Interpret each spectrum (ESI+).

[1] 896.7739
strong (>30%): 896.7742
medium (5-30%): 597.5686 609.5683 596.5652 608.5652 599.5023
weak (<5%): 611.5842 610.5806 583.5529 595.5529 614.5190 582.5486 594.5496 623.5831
Ion formula probably C57H102NO6+. Estimated probability 0.73. The spectrum may be mixed. Retention time: 12.5 min. Energy setting: 23.
Peak formulas, by exact mass: m/z 599.5023 C39H67O4+; m/z 896.7742 C57H102NO6+ precursor

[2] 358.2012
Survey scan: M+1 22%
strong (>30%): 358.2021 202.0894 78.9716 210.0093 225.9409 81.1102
Composition C21H28NO4+; not identified further. A better scan would help confirm this. Retention time: 12.4 min. Energy setting: 23.

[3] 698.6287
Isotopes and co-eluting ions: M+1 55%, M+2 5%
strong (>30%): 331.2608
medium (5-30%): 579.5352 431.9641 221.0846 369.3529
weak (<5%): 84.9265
Composition C42H84NO6+; not identified further. A better scan would help confirm this. Retention time: 12.5 min. Energy setting: 23.

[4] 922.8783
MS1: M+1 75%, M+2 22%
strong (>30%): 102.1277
Ion formula probably C58H116NO6+. A better scan would help confirm this. Estimated probability 0.78. Retention time: 12.3 min. Energy setting: 23.

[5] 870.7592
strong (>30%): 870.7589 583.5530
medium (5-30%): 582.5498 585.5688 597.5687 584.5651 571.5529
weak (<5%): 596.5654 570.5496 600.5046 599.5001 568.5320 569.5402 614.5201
Composition C54H102NaO6+; not identified further. What was isolated is the M+1 isotope of that ion. The spectrum may be mixed. Retention time: 12.4 min. Energy setting: 23.

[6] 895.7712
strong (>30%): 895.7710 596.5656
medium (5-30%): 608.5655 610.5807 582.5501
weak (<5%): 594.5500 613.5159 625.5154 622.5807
Ion formula probably C56H104NaO6+. The spectrum may be mixed. Retention time: 12.5 min. Energy setting: 23.

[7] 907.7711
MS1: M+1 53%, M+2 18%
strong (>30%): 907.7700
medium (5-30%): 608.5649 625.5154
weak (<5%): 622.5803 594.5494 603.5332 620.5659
Composition C57H104NaO6+; not identified further. Retention time: 12.4 min. Energy setting: 23.

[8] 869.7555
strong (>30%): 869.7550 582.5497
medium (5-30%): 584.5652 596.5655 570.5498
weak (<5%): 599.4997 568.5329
Ion formula probably C54H102NaO6+. The spectrum may be mixed. Retention time: 12.4 min. Energy setting: 23.

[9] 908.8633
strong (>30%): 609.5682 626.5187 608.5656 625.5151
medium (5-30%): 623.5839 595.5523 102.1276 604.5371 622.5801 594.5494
Ion formula probably C57H114NO6+. A better scan would help confirm this. The spectrum may be mixed. Retention time: 12.4 min. Energy setting: 23.

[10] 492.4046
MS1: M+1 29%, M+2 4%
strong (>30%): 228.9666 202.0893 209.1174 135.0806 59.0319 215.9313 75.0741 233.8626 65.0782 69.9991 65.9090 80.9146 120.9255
Ion formula probably C30H54NO4+. A better scan would help confirm this. Some main peaks are unassigned, so the spectrum may be mixed. Retention time: 12.5 min. Energy setting: 23.

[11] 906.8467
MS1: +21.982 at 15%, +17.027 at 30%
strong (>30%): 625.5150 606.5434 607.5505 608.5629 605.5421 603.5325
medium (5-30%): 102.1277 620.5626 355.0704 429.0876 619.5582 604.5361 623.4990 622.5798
Ion formula probably C57H112NO6+. Retention time: 12.4 min. Energy setting: 23.

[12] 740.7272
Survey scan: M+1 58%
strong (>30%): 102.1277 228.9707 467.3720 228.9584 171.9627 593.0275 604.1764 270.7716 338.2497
Ion formula probably C50H94NO2+. Some main peaks are unassigned, so the spectrum may be mixed. Retention time: 12.5 min. Energy setting: 23.

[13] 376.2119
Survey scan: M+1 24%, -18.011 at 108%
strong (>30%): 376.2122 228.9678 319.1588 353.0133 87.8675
Ion formula probably C21H30NO5+. A better scan would help confirm this. Some main peaks are unassigned, so the spectrum may be mixed. Retention time: 12.5 min. Energy setting: 23.

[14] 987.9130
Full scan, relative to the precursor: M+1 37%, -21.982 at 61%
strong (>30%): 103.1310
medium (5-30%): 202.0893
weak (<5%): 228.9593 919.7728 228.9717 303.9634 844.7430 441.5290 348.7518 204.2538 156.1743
Ion formula probably C63H120NO6+. What was isolated is the M+1 isotope of that ion. Retention time: 12.4 min. Energy setting: 23.

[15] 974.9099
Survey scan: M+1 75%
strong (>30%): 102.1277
Ion formula probably C62H120NO6+. A better scan would help confirm this. Estimated probability 0.81. Retention time: 12.5 min. Energy setting: 23.

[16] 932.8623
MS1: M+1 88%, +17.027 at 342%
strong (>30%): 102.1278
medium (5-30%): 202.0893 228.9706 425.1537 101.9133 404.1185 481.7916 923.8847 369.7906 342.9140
Composition C59H114NO6+; not identified further. A better scan would help confirm this. Estimated probability 0.91. Retention time: 12.5 min. Energy setting: 23.

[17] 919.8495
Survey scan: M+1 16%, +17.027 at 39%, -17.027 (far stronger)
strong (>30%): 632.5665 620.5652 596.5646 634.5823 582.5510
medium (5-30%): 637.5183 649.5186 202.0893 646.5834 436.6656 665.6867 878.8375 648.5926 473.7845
Ion formula probably C58H112NO6+. What was isolated is the M+1 isotope of that ion. Retention time: 12.4 min. Energy setting: 23.

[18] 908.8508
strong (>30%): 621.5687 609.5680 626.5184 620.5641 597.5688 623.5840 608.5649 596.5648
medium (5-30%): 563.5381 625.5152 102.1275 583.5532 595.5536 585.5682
Ion formula probably C57H112NO6+. What was isolated is the M+2 isotope of that ion. Estimated probability 0.83. The spectrum may be mixed. Retention time: 12.5 min. Energy setting: 23.

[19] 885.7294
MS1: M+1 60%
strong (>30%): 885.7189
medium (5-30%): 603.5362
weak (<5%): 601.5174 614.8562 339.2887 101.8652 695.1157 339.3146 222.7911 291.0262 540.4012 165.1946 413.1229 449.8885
Composition C54H102KO6+; not identified further. This ion alone may not settle the call. Retention time: 12.4 min. Energy setting: 23.

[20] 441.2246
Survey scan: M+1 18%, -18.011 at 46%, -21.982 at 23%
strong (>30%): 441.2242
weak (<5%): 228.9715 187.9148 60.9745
Ion formula probably C24H34NaO6+. This ion alone may not settle the call. Retention time: 12.4 min. Energy setting: 23.

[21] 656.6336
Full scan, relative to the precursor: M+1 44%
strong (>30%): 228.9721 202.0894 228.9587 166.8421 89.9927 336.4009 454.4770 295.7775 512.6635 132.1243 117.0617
Ion formula probably C44H82NO2+. A better scan would help confirm this. Some main peaks are unassigned, so the spectrum may be mixed. Retention time: 12.5 min. Energy setting: 23.

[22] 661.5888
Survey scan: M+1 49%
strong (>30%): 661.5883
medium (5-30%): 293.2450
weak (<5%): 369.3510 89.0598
Likely CCCCCCCCCCCCCCCCC(=O)OC1CCC2(C)C(=CCC3C2CCC2(C)C(C(C)CCCC(C)C)CCC32)C1 or a close isomer (C44H78O2, [M+Na]+). A better scan would help confirm this. Estimated probability 0.78. Retention time: 12.5 min. Energy setting: 23.
Ranked candidates for C44H78O2 [M+Na]+: CCCCCCCCCCCCCCCCC(=O)OC1CCC2(C)C(=CCC3C2CCC2(C)C(C(C)CCCC(C)C)CCC32)C1: 19%; CCCCCCCCCCCCCCC(C=O)COC1CCC2(C)C(=CCC3C2CCC2(C)C(C(C)CCCC(C)C)CCC32)C1: 3%; something else: 78%
Peak formulas, by exact mass: m/z 293.2450 C17H34NaO2+; m/z 369.3510 C27H45+; m/z 661.5883 C44H78NaO2+ precursor

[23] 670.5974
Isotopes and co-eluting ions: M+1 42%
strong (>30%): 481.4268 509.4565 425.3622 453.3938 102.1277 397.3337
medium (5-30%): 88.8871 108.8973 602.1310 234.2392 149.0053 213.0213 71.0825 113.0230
Composition C40H80NO6+; not identified further. Retention time: 12.3 min. Energy setting: 23.

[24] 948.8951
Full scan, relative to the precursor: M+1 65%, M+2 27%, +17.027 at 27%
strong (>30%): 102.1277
Ion formula probably C60H118NO6+. A better scan would help confirm this. Estimated probability 0.78. Retention time: 12.4 min. Energy setting: 23.

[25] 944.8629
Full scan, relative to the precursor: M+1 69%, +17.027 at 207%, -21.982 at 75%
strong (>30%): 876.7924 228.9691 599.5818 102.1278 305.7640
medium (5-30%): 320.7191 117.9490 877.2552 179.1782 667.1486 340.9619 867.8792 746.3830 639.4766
Ion formula probably C60H114NO6+. Retention time: 12.4 min. Energy setting: 23.

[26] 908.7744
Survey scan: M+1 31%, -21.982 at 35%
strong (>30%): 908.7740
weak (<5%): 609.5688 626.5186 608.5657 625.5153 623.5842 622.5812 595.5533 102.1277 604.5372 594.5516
Composition C57H104NaO6+; not identified further. What was isolated is the M+1 isotope of that ion. Retention time: 12.4 min. Energy setting: 23.

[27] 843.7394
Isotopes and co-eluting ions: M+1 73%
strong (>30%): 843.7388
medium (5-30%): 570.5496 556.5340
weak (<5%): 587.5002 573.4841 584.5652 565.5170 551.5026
Composition C52H100NaO6+; not identified further. Retention time: 12.3 min. Energy setting: 23.

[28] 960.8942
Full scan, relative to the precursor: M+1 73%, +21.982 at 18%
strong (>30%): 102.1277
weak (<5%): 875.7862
Ion formula probably C61H118NO6+. Estimated probability 0.82. Retention time: 12.4 min. Energy setting: 23.

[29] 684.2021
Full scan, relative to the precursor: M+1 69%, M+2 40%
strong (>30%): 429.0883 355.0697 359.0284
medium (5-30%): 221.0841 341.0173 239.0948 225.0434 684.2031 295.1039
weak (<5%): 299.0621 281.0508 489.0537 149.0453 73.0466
Likely siloxane background ion. Estimated probability 0.95. Retention time: 12.5 min. Energy setting: 23.

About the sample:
Source: Homo sapiens
Instrument: Thermo Orbitrap Exploris 240
Preparation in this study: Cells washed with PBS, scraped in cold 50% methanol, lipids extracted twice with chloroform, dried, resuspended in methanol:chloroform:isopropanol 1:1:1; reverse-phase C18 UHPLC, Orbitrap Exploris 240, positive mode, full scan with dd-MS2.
This injection: treatment: HCMV infection (TB40/E-GFP); time: 72 hours post infection; strain: HFF-hTERT fibroblasts; material: cultured fibroblast cells; chromatography: Reversed phase; Phenomenex Kinetex C18 (100 x 2.1mm,2.6um)
Project: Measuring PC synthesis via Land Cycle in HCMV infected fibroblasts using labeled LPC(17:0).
